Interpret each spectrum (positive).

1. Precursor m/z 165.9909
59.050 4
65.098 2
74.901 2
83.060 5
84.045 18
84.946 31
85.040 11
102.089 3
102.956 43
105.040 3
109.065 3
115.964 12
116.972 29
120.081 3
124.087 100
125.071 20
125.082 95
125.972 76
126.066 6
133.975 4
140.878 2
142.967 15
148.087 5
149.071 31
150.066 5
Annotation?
Likely inorganic or metal-containing ion. Confidence 0.80. Retention time: 415 s.

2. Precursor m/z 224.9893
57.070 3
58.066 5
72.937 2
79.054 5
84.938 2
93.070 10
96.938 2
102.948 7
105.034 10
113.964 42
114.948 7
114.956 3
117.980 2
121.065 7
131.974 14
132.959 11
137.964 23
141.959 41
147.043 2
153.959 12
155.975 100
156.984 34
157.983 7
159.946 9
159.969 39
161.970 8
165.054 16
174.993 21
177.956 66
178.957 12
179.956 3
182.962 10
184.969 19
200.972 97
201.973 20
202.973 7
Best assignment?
Likely inorganic or metal-containing ion. Confidence 0.80. Retention time: 509 s.

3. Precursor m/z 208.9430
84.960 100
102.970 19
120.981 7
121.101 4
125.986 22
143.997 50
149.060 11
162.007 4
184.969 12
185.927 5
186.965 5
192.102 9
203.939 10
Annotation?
Likely inorganic or metal-containing ion. Confidence 0.80. Retention time: 483 s.

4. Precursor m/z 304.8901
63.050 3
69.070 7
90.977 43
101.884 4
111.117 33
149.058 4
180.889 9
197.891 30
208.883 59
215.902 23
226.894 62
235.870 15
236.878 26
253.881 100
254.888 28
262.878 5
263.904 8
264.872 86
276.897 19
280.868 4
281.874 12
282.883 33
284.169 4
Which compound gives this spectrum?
Likely inorganic or metal-containing ion. Confidence 0.80. Retention time: 502 s.

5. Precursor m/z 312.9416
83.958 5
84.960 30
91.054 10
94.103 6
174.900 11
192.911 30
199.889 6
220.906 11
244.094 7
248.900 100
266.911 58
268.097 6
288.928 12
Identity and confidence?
Likely inorganic or metal-containing ion. Confidence 0.80. Retention time: 514 s.

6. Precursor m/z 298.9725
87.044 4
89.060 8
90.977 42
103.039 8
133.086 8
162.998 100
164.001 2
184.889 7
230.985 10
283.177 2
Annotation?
Small ions: 89.060 C4H9O2+. Formula: undetermined. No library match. Retention time: 454 s.

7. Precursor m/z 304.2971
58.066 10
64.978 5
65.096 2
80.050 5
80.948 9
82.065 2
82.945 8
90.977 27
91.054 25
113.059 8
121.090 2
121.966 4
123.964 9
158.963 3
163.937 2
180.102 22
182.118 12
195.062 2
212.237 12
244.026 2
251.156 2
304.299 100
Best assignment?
Likely Benzododecinium, CCCCCCCCCCCC[N+](C)(C)Cc1ccccc1 or a close isomer (C21H38N, [M]+). Retention time: 460 s.

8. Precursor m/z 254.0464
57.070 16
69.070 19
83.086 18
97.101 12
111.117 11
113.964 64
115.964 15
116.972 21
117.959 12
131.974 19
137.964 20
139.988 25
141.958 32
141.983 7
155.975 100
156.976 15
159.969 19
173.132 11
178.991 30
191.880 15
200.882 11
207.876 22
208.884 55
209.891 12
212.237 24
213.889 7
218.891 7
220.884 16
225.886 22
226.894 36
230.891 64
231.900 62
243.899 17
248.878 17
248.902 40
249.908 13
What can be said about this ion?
Formula: undetermined. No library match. Retention time: 464 s.

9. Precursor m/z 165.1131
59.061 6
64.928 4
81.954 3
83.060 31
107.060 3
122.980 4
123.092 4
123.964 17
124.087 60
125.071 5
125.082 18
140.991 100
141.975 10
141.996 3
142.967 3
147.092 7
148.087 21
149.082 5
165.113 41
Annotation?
Composition C8H13N4+; not identified further. Confidence 0.91. Retention time: 461 s.
Peak assignments: 165.113 = C8H13N4+ precursor | 149.082 = C7H9N4+ (CH4 lost) | 148.087 = C8H10N3+ (NH3 lost) | 125.082 = C5H9N4+ (C3H4 lost) | 124.087 = C6H10N3+ (C2H3N lost) | 83.060 = C4H7N2+ (C4H6N2 lost) | 59.061 = C2H7N2+

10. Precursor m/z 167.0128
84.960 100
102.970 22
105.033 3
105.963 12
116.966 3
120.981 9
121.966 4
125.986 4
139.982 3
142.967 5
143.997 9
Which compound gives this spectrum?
Likely inorganic or metal-containing ion. Confidence 0.80. Retention time: 540 s.

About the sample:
Species: Rattus norvegicus
MS platform: Q Exactive
Study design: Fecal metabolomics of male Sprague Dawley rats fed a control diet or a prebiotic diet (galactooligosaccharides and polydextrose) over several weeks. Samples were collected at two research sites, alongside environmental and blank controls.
Material: feces
Dataset: ONR RatStudy
MassIVE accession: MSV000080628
